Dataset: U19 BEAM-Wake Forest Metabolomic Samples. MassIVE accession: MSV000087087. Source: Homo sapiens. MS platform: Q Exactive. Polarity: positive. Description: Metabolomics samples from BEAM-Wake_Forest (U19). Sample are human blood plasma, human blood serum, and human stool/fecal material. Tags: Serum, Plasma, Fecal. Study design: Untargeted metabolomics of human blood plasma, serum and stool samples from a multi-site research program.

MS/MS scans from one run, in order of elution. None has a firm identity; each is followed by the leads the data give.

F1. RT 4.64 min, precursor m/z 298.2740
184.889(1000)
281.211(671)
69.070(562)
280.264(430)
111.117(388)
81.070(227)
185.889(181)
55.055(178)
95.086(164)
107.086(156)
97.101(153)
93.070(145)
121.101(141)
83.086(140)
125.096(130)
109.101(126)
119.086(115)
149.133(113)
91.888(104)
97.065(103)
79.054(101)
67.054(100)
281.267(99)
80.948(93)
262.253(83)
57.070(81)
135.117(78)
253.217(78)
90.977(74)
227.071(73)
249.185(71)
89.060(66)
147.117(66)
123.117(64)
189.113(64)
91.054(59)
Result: Ion formula C18H36NO2+; adduct and structure open. Estimated probability 0.98.
Annotated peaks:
- 280.264 C18H34NO+ (loss of H2O)
- 262.253 C18H32N+ (loss of 2 H2O)
- 253.217 C16H29O2+ (loss of C2H7N)
- 149.133 C11H17+ (loss of C7H19NO2)
- 147.117 C11H15+ (loss of C7H21NO2)
- 135.117 C10H15+ (loss of C8H21NO2)
- 125.096 C8H13O+ (loss of C10H23NO)
- 123.117 C9H15+ (loss of C9H21NO2)
- 121.101 C9H13+ (loss of C9H23NO2)
- 119.086 C9H11+ (loss of C9H25NO2)
- 111.117 C8H15+ (loss of C10H21NO2)
- 109.101 C8H13+ (loss of C10H23NO2)
- 107.086 C8H11+ (loss of C10H25NO2)
- 97.101 C7H13+
- 97.065 C6H9O+
- 95.086 C7H11+
- 93.070 C7H9+
- 91.054 C7H7+
- 83.086 C6H11+
- 81.070 C6H9+
- 79.054 C6H7+
- 69.070 C5H9+
- 67.054 C5H7+
- 57.070 C4H9+
- 55.055 C4H7+

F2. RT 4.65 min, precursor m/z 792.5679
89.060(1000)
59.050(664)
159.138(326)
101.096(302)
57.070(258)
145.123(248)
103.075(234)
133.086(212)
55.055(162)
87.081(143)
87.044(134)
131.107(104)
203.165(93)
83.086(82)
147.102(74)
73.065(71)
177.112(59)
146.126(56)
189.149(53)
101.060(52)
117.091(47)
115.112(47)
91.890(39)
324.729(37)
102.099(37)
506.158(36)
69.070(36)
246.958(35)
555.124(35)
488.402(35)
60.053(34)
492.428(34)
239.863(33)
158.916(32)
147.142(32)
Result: Tentative composition C38H82NO15+. Estimated probability 0.76.
Annotated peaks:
- 203.165 C11H23O3+
- 189.149 C10H21O3+
- 177.112 C8H17O4+
- 159.138 C9H19O2+
- 147.102 C7H15O3+
- 145.123 C8H17O2+
- 133.086 C6H13O3+
- 131.107 C7H15O2+
- 117.091 C6H13O2+
- 115.112 C7H15O+
- 103.075 C5H11O2+
- 101.096 C6H13O+
- 101.060 C5H9O2+
- 89.060 C4H9O2+
- 87.081 C5H11O+
- 87.044 C4H7O2+
- 83.086 C6H11+
- 73.065 C4H9O+
- 59.050 C3H7O+
- 57.070 C4H9+
- 55.055 C4H7+

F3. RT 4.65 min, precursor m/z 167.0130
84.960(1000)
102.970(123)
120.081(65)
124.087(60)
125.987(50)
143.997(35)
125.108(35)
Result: Likely calcium adduct ion: CaC5H7N2O2+. Estimated probability 0.86.
